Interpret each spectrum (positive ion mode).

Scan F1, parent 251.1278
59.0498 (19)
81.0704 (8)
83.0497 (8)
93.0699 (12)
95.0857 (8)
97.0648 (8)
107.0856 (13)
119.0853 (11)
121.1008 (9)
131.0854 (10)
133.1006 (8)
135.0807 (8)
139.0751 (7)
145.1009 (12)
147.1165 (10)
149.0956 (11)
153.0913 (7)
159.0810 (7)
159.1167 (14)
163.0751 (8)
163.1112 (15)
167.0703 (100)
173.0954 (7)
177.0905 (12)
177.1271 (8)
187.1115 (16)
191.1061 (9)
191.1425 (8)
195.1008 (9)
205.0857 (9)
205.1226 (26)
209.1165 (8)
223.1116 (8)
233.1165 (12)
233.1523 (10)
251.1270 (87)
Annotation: Ion C14H19O4+, likely [M+H]+ of C14H18O4; structure open. It comes off at 5.0 min.
Annotated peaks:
  59.0498 C3H7O+ loss of C11H12O3
  81.0704 C6H9+ loss of C8H10O4
  83.0497 C5H7O+ loss of C9H12O3
  93.0699 C7H9+ loss of C7H10O4
  95.0857 C7H11+ loss of C7H8O4
  97.0648 C6H9O+ loss of C8H10O3
  107.0856 C8H11+ loss of C6H8O4
  119.0853 C9H11+ loss of C5H8O4
  121.1008 C9H13+ loss of C5H6O4
  131.0854 C10H11+ loss of C4H8O4
  133.1006 C10H13+ loss of C4H6O4
  135.0807 C9H11O+ loss of C5H8O3
  139.0751 C8H11O2+ loss of C6H8O2
  145.1009 C11H13+ loss of C3H6O4
  147.1165 C11H15+ loss of C3H4O4
  149.0956 C10H13O+ loss of C4H6O3
  153.0913 C9H13O2+ loss of C5H6O2
  159.0810 C11H11O+ loss of C3H8O3
  159.1167 C12H15+ loss of C2H4O4
  163.0751 C10H11O2+ loss of C4H8O2
  163.1112 C11H15O+ loss of C3H4O3
  167.0703 C9H11O3+ loss of C5H8O
  173.0954 C12H13O+ loss of C2H6O3
  177.0905 C11H13O2+ loss of C3H6O2
  177.1271 C12H17O+ loss of C2H2O3
  187.1115 C13H15O+ loss of CH2O2 + H2O
  191.1061 C12H15O2+ loss of C2H4O2
  205.0857 C12H13O3+ loss of C2H6O
  205.1226 C13H17O2+ loss of CH2O2
  209.1165 C12H17O3+ loss of C2H2O
  233.1165 C14H17O3+ loss of H2O
  251.1270 precursor

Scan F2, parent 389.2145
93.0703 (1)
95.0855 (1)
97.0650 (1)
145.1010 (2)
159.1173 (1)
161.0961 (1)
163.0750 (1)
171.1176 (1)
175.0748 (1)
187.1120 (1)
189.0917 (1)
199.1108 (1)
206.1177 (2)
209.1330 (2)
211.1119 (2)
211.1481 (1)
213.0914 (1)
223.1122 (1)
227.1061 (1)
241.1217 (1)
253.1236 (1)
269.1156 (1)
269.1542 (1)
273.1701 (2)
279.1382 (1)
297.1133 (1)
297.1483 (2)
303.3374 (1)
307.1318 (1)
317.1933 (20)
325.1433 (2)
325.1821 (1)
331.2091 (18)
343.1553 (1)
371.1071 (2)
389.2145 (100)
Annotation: Ion C17H34NaO8+, likely [M+Na]+ of C17H34O8; structure open. This ion alone may not settle the call. It comes off at 5.0 min.
Annotated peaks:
  93.0703 C7H9+
  95.0855 C7H11+
  97.0650 C6H9O+
  145.1010 C11H13+
  159.1173 C12H15+
  161.0961 C11H13O+
  163.0750 C10H11O2+
  171.1176 C13H15+
  175.0748 C11H11O2+
  187.1120 C13H15O+
  189.0917 C12H13O2+
  209.1330 C16H17+ loss of CH17NaO8
  211.1119 C15H15O+ loss of C2H19NaO7
  211.1481 C16H19+ loss of CH15NaO8
  273.1701 C14H25O5+ loss of C3H9NaO3
  317.1933 C14H30NaO6+ loss of C3H4O2
  331.2091 C15H32NaO6+ loss of C2H2O2
  389.2145 precursor

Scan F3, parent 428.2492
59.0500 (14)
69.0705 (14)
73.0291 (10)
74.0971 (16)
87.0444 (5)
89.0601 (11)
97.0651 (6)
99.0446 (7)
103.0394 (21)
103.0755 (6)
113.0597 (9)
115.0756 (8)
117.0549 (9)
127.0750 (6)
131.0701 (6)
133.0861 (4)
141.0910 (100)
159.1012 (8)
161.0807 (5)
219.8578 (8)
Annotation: Tentative composition C18H38NO10+. It comes off at 5.1 min.
Annotated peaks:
  59.0500 C3H7O+
  69.0705 C5H9+
  73.0291 C3H5O2+
  87.0444 C4H7O2+
  89.0601 C4H9O2+
  97.0651 C6H9O+
  99.0446 C5H7O2+
  103.0394 C4H7O3+
  103.0755 C5H11O2+
  113.0597 C6H9O2+
  115.0756 C6H11O2+
  117.0549 C5H9O3+
  127.0750 C7H11O2+
  131.0701 C6H11O3+
  133.0861 C6H13O3+
  141.0910 C8H13O2+
  159.1012 C8H15O3+
  161.0807 C7H13O4+

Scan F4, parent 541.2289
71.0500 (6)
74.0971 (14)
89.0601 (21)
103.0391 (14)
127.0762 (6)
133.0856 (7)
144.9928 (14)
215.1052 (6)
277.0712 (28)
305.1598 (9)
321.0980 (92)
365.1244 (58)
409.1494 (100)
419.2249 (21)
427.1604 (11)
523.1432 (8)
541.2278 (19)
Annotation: By mass alone: 103.0391 C4H7O3+, 89.0601 C4H9O2+. Possible markers: 89.0601 (polyethylene glycol unit). It comes off at 5.1 min.

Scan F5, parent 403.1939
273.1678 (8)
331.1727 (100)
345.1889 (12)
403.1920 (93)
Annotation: Ion C17H32NaO9+, likely [M+Na]+ of C17H32O9; structure open. It comes off at 5.1 min.
Ranked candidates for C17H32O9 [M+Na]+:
  C=CCOCCOCCOCCOCCOCCOCCOCC(=O)O: 0.21
  C=COCCOCCOCCOCCOCCOCCOCCC(=O)O: 0.13
  C=CC(=O)OCCOCCOCCOCCOCCOCCOCCO: 0.04
  other: 0.62
Annotated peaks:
  273.1678 C12H26NaO5+ loss of C5H6O4
  331.1727 C14H28NaO7+ loss of C3H4O2
  345.1889 C15H30NaO7+ loss of C2H2O2
  403.1920 precursor

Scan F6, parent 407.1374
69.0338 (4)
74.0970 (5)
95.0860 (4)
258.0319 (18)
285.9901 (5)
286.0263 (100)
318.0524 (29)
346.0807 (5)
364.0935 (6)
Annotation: Likely Amlodipine metabolite M9, CCOC(=O)c1c(COCCN)nc(C)c(C(=O)OC)c1-c1ccccc1Cl (C20H23ClN2O5, [M+H]+). Some main peaks are unassigned, so the spectrum may be mixed. It comes off at 5.2 min.

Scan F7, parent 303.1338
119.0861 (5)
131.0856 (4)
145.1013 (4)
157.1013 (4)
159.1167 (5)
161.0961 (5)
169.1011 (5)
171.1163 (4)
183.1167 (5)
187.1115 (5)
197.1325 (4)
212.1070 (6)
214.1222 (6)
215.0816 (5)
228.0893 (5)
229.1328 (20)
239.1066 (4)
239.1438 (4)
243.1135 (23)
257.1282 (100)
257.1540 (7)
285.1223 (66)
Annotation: Ion C16H19N2O4+, likely [M+H]+ of C16H18N2O4; structure open. It comes off at 5.2 min.
Annotated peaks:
  119.0861 C9H11+ loss of C7H8N2O4
  131.0856 C10H11+ loss of C6H8N2O4
  145.1013 C11H13+ loss of C5H6N2O4
  157.1013 C12H13+ loss of C4H6N2O4
  159.1167 C12H15+ loss of C4H4N2O4
  161.0961 C11H13O+ loss of C5H6N2O3
  169.1011 C13H13+ loss of C3H6N2O4
  171.1163 C13H15+ loss of C3H4N2O4
  183.1167 C14H15+ loss of C2H4N2O4
  187.1115 C13H15O+ loss of C3H4N2O3
  197.1325 C15H17+ loss of CH2N2O4
  212.1070 C14H14NO+ loss of C2H5NO3
  214.1222 C14H16NO+ loss of C2H3NO3
  215.0816 C12H11N2O2+ loss of C4H8O2
  229.1328 C14H17N2O+ loss of C2H2O3
  243.1135 C14H15N2O2+ loss of C2H4O2
  257.1282 C15H17N2O2+ loss of CH2O2

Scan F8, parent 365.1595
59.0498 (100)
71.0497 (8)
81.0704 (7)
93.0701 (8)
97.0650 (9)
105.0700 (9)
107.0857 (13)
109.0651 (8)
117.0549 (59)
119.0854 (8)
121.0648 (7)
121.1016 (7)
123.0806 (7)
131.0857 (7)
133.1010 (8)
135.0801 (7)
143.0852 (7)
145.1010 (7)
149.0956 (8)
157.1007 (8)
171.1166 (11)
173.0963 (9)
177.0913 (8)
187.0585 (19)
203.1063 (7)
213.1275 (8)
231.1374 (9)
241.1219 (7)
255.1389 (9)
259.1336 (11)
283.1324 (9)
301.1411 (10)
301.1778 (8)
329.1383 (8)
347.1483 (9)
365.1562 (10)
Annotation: Ion C19H25O7+, likely [M+H]+ of C19H24O7; structure open. It comes off at 5.3 min.
Annotated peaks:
  59.0498 C3H7O+
  71.0497 C4H7O+
  81.0704 C6H9+
  93.0701 C7H9+
  97.0650 C6H9O+
  105.0700 C8H9+
  107.0857 C8H11+
  109.0651 C7H9O+
  117.0549 C5H9O3+
  119.0854 C9H11+
  121.0648 C8H9O+
  121.1016 C9H13+
  123.0806 C8H11O+
  131.0857 C10H11+
  133.1010 C10H13+
  135.0801 C9H11O+
  143.0852 C11H11+
  145.1010 C11H13+
  149.0956 C10H13O+
  157.1007 C12H13+
  171.1166 C13H15+ loss of C6H10O7
  173.0963 C12H13O+ loss of C7H12O6
  177.0913 C11H13O2+ loss of C8H12O5
  203.1063 C13H15O2+ loss of C6H10O5
  213.1275 C15H17O+ loss of C4H8O6
  231.1374 C15H19O2+ loss of C4H6O5
  241.1219 C16H17O2+ loss of C3H8O5
  255.1389 C17H19O2+ loss of C2H6O5
  259.1336 C16H19O3+ loss of C3H6O4
  283.1324 C18H19O3+ loss of CH6O4
  329.1383 C19H21O5+ loss of 2 H2O
  365.1562 precursor

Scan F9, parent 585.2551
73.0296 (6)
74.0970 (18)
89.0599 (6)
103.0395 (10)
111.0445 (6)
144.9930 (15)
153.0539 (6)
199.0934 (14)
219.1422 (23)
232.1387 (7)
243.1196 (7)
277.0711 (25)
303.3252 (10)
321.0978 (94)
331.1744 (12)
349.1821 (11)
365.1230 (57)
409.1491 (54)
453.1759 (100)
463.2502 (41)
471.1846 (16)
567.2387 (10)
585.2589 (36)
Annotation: Ion C23H46NaO13S+, likely [M+Na]+ of C23H46O13S; structure open. This ion alone may not settle the call. It comes off at 5.3 min.
Annotated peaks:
  89.0599 C4H9O2+
  103.0395 C4H7O3+
  111.0445 C6H7O2+
  144.9930 C3H6NaO3S+
  153.0539 C8H9O3+
  199.0934 C8H16NaO4+
  219.1422 C11H23O2S+
  453.1759 C17H34NaO10S+ loss of C6H12O3
  585.2589 precursor

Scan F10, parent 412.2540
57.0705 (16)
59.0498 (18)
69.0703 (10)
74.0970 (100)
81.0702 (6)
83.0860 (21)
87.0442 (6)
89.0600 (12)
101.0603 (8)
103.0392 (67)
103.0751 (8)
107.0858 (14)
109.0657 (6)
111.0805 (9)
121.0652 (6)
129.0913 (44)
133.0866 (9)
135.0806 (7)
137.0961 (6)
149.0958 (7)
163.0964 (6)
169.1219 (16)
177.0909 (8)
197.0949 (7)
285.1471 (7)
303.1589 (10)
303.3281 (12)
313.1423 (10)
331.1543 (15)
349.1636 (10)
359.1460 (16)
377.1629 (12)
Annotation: Composition C18H38NO9+; not identified further. This scan alone may not settle the call. It comes off at 5.4 min.
Annotated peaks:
  57.0705 C4H9+
  59.0498 C3H7O+
  69.0703 C5H9+
  81.0702 C6H9+
  83.0860 C6H11+
  87.0442 C4H7O2+
  89.0600 C4H9O2+
  101.0603 C5H9O2+
  103.0392 C4H7O3+
  103.0751 C5H11O2+
  107.0858 C8H11+
  109.0657 C7H9O+
  111.0805 C7H11O+
  121.0652 C8H9O+
  129.0913 C7H13O2+
  133.0866 C6H13O3+
  135.0806 C9H11O+
  137.0961 C9H13O+
  149.0958 C10H13O+
  163.0964 C7H15O4+
  169.1219 C10H17O2+
  177.0909 C11H13O2+

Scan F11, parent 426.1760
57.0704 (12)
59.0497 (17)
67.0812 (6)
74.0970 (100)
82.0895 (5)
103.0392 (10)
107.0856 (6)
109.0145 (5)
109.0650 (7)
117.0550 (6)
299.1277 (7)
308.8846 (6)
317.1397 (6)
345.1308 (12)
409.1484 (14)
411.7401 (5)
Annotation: By mass alone: 117.0550 C5H9O3+, 109.0650 C7H9O+, 107.0856 C8H11+, 103.0392 C4H7O3+, 57.0704 C4H9+. It comes off at 5.5 min.

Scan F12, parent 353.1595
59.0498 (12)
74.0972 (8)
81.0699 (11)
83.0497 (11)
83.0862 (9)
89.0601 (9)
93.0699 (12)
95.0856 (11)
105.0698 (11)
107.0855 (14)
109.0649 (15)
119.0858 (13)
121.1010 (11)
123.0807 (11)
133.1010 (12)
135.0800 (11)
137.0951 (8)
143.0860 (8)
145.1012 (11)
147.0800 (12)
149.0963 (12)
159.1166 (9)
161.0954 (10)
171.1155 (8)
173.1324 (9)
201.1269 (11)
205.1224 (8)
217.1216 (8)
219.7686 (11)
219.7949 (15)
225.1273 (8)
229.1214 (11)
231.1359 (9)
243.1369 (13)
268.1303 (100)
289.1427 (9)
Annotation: Tentative composition C18H25O7+. It comes off at 5.5 min.
Annotated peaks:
  59.0498 C3H7O+
  81.0699 C6H9+
  83.0497 C5H7O+
  83.0862 C6H11+
  89.0601 C4H9O2+
  93.0699 C7H9+
  95.0856 C7H11+
  105.0698 C8H9+
  107.0855 C8H11+
  109.0649 C7H9O+
  119.0858 C9H11+
  121.1010 C9H13+
  123.0807 C8H11O+
  133.1010 C10H13+
  135.0800 C9H11O+
  143.0860 C11H11+
  145.1012 C11H13+
  147.0800 C10H11O+
  149.0963 C10H13O+
  159.1166 C12H15+ loss of C6H10O7
  161.0954 C11H13O+ loss of C7H12O6
  173.1324 C13H17+ loss of C5H8O7
  201.1269 C14H17O+ loss of C4H8O6
  205.1224 C13H17O2+ loss of C5H8O5
  225.1273 C16H17O+ loss of C2H8O6
  268.1303 C14H20O5+•

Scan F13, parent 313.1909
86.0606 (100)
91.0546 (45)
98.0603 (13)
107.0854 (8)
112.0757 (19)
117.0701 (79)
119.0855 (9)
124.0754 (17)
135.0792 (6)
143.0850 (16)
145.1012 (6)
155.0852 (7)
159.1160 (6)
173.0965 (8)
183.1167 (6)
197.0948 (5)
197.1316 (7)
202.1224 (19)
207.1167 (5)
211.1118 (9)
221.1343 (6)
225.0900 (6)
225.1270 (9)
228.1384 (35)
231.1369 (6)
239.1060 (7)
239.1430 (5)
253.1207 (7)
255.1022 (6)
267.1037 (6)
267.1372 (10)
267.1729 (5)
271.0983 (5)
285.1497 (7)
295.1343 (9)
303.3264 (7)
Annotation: Tentative composition C19H25N2O2+. It comes off at 5.5 min.
Annotated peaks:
  86.0606 C4H8NO+
  91.0546 C7H7+
  98.0603 C5H8NO+
  107.0854 C8H11+
  112.0757 C6H10NO+
  117.0701 C9H9+ loss of C10H16N2O2
  119.0855 C9H11+ loss of C10H14N2O2
  124.0754 C7H10NO+ loss of C12H15NO
  143.0850 C11H11+ loss of C8H14N2O2
  145.1012 C11H13+ loss of C8H12N2O2
  155.0852 C12H11+ loss of C7H14N2O2
  159.1160 C12H15+ loss of C7H10N2O2
  173.0965 C12H13O+ loss of C7H12N2O
  183.1167 C14H15+ loss of C5H10N2O2
  202.1224 C13H16NO+ loss of C6H9NO
  207.1167 C16H15+ loss of C3H10N2O2
  211.1118 C15H15O+ loss of C4H10N2O
  225.1270 C16H17O+ loss of C3H8N2O
  228.1384 C15H18NO+ loss of C4H7NO
  239.1060 C16H15O2+ loss of C3H10N2
  239.1430 C17H19O+ loss of C2H6N2O

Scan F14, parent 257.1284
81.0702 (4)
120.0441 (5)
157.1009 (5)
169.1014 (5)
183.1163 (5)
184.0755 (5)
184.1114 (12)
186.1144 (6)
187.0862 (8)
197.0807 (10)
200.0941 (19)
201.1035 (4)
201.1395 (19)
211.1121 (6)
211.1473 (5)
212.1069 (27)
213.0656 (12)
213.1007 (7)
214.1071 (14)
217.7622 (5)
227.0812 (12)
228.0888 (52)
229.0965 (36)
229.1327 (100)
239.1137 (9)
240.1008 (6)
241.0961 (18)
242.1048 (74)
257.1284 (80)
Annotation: Composition C15H17N2O2+; not identified further. It comes off at 5.7 min.
Annotated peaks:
  81.0702 C6H9+ loss of C9H8N2O2
  120.0441 C7H6NO+ loss of C8H11NO
  157.1009 C12H13+ loss of C3H4N2O2
  169.1014 C13H13+ loss of C2H4N2O2
  183.1163 C14H15+ loss of CH2N2O2
  184.0755 C12H10NO+ loss of C3H7NO
  184.1114 C13H14N+ loss of C2H3NO2
  187.0862 C11H11N2O+ loss of C4H6O
  200.0941 C12H12N2O+•
  201.1395 C13H17N2+ loss of C2O2
  212.1069 C14H14NO+ loss of CH3NO
  213.0656 C12H9N2O2+ loss of C3H8
  227.0812 C13H11N2O2+ loss of C2H6
  228.0888 C13H12N2O2+•
  229.0965 C13H13N2O2+ loss of C2H4
  242.1048 C14H14N2O2+•
  257.1284 precursor

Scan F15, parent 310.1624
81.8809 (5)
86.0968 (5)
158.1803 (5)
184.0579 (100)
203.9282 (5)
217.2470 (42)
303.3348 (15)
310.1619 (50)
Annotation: Tentative composition C14H25NNaO5+. This scan alone may not settle the call. It comes off at 5.7 min.
Annotated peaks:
  86.0968 C5H12N+
  184.0579 C6H11NNaO4+ loss of C8H14O
  310.1619 precursor

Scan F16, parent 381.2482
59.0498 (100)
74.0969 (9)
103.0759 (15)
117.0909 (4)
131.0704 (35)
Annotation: Ion C18H37O8+, likely [M+H]+ of C18H36O8; structure open. It comes off at 5.7 min.
Ranked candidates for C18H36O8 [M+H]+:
  CC(O)COC(C)COC(C)COC(C)C(=O)OC(C)COC(C)CO: 0.14
  CC(O)COC(C)COC(C)COC(C)COC(C)COC(C)C(=O)O (in silico): 0.05
  other: 0.81
Annotated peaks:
  59.0498 C3H7O+
  103.0759 C5H11O2+
  117.0909 C6H13O2+
  131.0704 C6H11O3+

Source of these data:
Source given for the study: environmental samples
Mass spectrometer: Q Exactive HF
Preparation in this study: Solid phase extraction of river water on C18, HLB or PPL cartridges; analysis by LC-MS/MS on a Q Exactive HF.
This injection: extract: HLB solid phase extraction; material: river water dissolved organic matter
Project: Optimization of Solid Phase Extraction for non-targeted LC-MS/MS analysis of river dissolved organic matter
Keywords: DOM, River, Non-targeted metabolomics, SPE, LC-MS/MS
Repository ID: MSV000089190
